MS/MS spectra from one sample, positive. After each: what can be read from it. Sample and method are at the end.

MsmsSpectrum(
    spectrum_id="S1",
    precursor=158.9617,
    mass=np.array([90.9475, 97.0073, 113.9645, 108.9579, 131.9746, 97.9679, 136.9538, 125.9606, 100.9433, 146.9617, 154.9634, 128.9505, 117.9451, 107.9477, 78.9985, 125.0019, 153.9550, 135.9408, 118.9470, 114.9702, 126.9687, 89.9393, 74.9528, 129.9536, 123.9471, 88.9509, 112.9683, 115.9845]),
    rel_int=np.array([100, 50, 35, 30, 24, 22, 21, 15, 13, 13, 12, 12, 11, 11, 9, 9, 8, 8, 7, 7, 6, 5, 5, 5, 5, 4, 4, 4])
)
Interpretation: Likely inorganic or metal-containing ion. RT = 615 s

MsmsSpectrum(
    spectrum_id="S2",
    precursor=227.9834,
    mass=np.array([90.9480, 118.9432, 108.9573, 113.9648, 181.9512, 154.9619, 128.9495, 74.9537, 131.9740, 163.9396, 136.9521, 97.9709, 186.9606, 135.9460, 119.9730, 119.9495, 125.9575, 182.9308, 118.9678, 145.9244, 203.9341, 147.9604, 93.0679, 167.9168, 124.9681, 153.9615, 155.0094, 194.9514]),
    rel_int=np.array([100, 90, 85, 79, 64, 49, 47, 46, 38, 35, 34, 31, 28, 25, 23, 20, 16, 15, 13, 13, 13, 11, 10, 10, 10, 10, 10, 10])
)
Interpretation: Likely inorganic or metal-containing ion. RT = 615 s

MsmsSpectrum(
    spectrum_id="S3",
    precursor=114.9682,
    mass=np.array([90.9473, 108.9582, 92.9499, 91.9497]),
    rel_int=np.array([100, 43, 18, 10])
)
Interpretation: Likely inorganic or metal-containing ion. A better scan would help confirm this. RT = 616 s

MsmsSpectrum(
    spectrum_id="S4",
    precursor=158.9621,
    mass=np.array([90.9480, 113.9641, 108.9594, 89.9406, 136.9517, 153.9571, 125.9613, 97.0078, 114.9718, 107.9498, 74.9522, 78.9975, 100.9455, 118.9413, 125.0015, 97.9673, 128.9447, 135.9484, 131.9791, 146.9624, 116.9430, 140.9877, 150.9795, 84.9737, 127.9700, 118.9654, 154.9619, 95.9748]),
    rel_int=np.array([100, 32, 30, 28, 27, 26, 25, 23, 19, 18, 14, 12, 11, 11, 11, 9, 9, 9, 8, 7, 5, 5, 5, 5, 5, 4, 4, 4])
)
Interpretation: Likely inorganic or metal-containing ion. RT = 616 s

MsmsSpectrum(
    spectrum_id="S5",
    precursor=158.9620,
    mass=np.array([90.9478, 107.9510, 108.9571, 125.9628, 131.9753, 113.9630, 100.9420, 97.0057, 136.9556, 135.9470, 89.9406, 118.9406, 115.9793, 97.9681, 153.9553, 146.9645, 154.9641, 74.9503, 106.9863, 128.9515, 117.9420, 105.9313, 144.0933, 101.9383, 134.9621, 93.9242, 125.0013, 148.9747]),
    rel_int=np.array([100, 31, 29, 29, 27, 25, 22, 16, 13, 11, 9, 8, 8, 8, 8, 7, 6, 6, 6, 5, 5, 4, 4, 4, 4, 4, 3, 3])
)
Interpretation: Likely inorganic or metal-containing ion. RT = 617 s

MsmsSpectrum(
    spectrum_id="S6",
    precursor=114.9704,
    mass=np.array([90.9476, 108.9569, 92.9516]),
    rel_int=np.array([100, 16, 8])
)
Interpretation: Likely inorganic or metal-containing ion. RT = 618 s

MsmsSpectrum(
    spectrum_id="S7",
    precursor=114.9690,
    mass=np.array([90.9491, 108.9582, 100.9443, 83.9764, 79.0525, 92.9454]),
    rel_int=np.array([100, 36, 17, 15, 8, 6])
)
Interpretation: Likely inorganic or metal-containing ion. A better scan would help confirm this. RT = 619 s

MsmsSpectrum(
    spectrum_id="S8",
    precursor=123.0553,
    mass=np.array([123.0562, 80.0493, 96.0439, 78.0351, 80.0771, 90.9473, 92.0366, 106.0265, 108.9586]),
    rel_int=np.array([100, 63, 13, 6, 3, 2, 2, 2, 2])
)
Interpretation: Losses from the precursor: HCN to 96.0439, HNCO to 80.0493. Main product ions: 96.0439 C5H6NO+, 80.0493 C5H6N+, 78.0351 C5H4N+. [M+H]+ of C6H6N2O, probably Nicotinamide, NC(=O)c1cccnc1. Class: Pyridines and derivatives. RT = 620 s.
Candidates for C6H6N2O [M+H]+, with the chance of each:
Nicotinamide, NC(=O)c1cccnc1 0.89
not listed 0.11

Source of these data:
Mass spectrometer: maXis
Run type: blank
Study: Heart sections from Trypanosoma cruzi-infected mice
